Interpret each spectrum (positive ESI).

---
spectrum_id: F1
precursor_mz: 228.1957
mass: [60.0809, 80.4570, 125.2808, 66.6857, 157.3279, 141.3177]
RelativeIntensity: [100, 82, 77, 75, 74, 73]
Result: The ion is C13H26NO2+. A better scan would help confirm this. Some main peaks are unassigned, so the spectrum may be mixed. Retention time: 231 s. CE 50.

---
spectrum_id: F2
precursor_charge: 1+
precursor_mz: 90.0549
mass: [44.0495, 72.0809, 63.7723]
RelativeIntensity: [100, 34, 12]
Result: [M+H]+ of C3H7NO2; best candidate, uncertain: Alanine, CC(N)C(=O)O. Likely class: Carboxylic acids and derivatives. Retention time: 231 s. CE 50.
Peak assignments: 44.0495: C2H6N+ (CH2O2 lost)
Structure candidates for C3H7NO2 [M+H]+, most likely first: Alanine, CC(N)C(=O)O 0.51; Sarcosine, CNCC(=O)O 0.13; other 0.36

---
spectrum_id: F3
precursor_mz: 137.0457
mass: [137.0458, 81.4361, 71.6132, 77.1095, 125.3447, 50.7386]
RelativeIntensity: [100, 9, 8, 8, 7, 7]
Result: The ion is C5H5N4O+. A better scan would help confirm this. Retention time: 232 s. CE 50.

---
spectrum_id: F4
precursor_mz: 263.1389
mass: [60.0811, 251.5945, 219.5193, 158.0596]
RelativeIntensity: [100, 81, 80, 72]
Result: Best ion formula, uncertain: C14H19N2O3+. A better scan would help confirm this. Retention time: 232 s. CE 50.
Peak assignments: 158.0596: C10H8NO+ (C4H11NO2 lost); 60.0811: C3H10N+

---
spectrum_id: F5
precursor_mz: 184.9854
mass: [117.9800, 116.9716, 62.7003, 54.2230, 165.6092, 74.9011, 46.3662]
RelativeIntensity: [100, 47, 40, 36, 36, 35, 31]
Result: Reads as inorganic or metal-containing ion. A better scan would help confirm this. Retention time: 232 s. CE 50.

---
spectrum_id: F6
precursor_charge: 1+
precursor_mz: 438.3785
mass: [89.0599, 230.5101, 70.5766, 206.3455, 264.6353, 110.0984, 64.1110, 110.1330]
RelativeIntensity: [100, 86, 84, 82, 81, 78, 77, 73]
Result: Best ion formula, uncertain: C23H52NO6+. A better scan would help confirm this. Some main peaks are unassigned, so the spectrum may be mixed. Retention time: 232 s. CE 50.

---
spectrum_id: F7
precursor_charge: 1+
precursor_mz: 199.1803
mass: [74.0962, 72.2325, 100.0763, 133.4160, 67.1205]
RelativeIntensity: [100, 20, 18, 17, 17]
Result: Likely formula C11H22N2O ([M+H]+, ion C11H23N2O+). Retention time: 233 s. CE 50.
Peak assignments: 100.0763: C5H10NO+ (C6H13N lost); 74.0962: C4H12N+ (C7H11NO lost)
Structure candidates for C11H22N2O [M+H]+, most likely first: 3-cyclohexyl-1,1-diethylurea, CCN(CC)C(=O)NC1CCCCC1 0.21; other 0.79

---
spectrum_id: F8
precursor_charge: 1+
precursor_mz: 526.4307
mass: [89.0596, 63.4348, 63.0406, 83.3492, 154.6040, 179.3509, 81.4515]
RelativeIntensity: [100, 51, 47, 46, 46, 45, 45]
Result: Best ion formula, uncertain: C27H60NO8+. A better scan would help confirm this. Some main peaks are unassigned, so the spectrum may be mixed. Retention time: 233 s. CE 50.

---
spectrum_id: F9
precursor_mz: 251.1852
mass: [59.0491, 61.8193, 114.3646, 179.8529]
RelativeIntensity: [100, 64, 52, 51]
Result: The ion is C12H27O5+. A better scan would help confirm this. Some main peaks are unassigned, so the spectrum may be mixed. Retention time: 233 s. CE 50.

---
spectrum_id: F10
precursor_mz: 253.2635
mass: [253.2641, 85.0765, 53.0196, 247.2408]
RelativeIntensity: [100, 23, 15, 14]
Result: Best ion formula, uncertain: C16H33N2+. Retention time: 233 s. CE 50.

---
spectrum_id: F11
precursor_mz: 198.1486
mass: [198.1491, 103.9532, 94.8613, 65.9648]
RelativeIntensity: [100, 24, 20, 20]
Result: Best ion formula, uncertain: C11H20NO2+. Retention time: 233 s. CE 50.

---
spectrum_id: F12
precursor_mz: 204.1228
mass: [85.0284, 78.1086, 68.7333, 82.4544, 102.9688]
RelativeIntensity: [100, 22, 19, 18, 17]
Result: The ion is C9H18NO4+. Retention time: 233 s. CE 50.
Peak assignments: 85.0284: C4H5O2+ (C5H13NO2 lost)

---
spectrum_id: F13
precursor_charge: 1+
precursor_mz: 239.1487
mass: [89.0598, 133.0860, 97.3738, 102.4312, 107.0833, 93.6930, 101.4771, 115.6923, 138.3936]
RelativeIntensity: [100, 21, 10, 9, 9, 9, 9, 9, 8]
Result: [M+H]+ of C10H22O6; best candidate, uncertain: pentaethylene glycol, OCCOCCOCCOCCOCCO. Retention time: 233 s. CE 50.
Peak assignments: 133.0860: C6H13O3+ (C4H10O3 lost); 89.0598: C4H9O2+ (C6H14O4 lost)
Structure candidates for C10H22O6 [M+H]+, most likely first: pentaethylene glycol, OCCOCCOCCOCCOCCO 0.52; other 0.48

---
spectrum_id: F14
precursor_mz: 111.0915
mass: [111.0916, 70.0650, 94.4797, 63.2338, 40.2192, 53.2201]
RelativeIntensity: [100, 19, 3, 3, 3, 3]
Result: The ion is C6H11N2+. A better scan would help confirm this. Retention time: 233 s. CE 50.
Peak assignments: 111.0916: C6H11N2+ (precursor); 70.0650: C4H8N+ (C2H3N lost)

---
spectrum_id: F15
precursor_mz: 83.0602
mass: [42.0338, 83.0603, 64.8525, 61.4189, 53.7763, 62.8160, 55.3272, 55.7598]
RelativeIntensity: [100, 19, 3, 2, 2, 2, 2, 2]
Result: The ion is C4H7N2+. A better scan would help confirm this. Retention time: 233 s. CE 50.
Peak assignments: 83.0603: C4H7N2+ (precursor); 42.0338: C2H4N+ (C2H3N lost)

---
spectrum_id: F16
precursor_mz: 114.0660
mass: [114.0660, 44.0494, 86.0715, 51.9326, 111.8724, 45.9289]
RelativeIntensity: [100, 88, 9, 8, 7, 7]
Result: Likely formula C4H7N3O ([M+H]+, ion C4H8N3O+). Retention time: 233 s. CE 50.
Peak assignments: 114.0660: C4H8N3O+ (precursor); 86.0715: C3H8N3+ (CO lost); 44.0494: C2H6N+ (C2H2N2O lost)
Structure candidates for C4H7N3O [M+H]+, most likely first: Creatinine, CN1CC(=O)NC1=N 0.35; other 0.65

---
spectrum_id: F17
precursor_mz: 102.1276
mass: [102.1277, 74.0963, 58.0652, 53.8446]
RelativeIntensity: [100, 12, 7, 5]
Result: Likely formula C6H15N ([M+H]+, ion C6H16N+). Likely class: Organonitrogen compounds. Retention time: 234 s. CE 50.
Peak assignments: 102.1277: C6H16N+ (precursor); 74.0963: C4H12N+ (C2H4 lost); 58.0652: C3H8N+ (C3H8 lost)
Structure candidates for C6H15N [M+H]+, most likely first: Triethylamine, CCN(CC)CC 0.45; other 0.55

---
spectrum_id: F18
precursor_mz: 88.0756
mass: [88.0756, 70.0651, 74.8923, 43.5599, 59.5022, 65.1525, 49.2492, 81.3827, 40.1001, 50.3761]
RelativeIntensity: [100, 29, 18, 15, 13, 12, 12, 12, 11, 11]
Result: The ion is C4H10NO+. A better scan would help confirm this. Retention time: 234 s. CE 50.

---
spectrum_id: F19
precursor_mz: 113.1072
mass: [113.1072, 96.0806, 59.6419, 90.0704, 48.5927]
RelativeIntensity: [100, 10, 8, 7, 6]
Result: The ion is C6H13N2+. A better scan would help confirm this. Retention time: 234 s. CE 50.

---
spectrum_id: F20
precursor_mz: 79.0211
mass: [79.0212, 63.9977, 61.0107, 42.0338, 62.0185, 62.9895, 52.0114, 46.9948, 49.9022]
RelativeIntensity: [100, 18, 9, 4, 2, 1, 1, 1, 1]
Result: Likely Dimethyl sulfoxide, C[S+](C)[O-] (C2H6OS, [M+H]+). Retention time: 234 s. CE 50.
Peak assignments: 79.0212: C2H7OS+ (precursor); 62.9895: CH3OS+ (CH4 lost); 61.0107: C2H5S+ (H2O lost); 46.9948: CH3S+ (CH4O lost)
Structure candidates for C2H6OS [M+H]+, most likely first: Dimethyl sulfoxide, C[S+](C)[O-] 0.77; other 0.23

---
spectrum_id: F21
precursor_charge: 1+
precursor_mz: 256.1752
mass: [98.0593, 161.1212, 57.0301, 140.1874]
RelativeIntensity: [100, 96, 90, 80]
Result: Best ion formula, uncertain: C10H26NO6+. A better scan would help confirm this. Retention time: 234 s. CE 50.

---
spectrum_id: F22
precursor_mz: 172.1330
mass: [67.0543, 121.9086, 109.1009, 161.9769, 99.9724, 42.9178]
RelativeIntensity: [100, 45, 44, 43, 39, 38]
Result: The ion is C9H18NO2+. Some main peaks are unassigned, so the spectrum may be mixed. Retention time: 234 s. CE 50.

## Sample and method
Species: Homo sapiens (uninfected)
Instrument: Thermo Orbitrap Exploris 240
Health: uninfected
Material: red blood cells
Treatment: vehicle (DMSO)
Time: 8 h
Sample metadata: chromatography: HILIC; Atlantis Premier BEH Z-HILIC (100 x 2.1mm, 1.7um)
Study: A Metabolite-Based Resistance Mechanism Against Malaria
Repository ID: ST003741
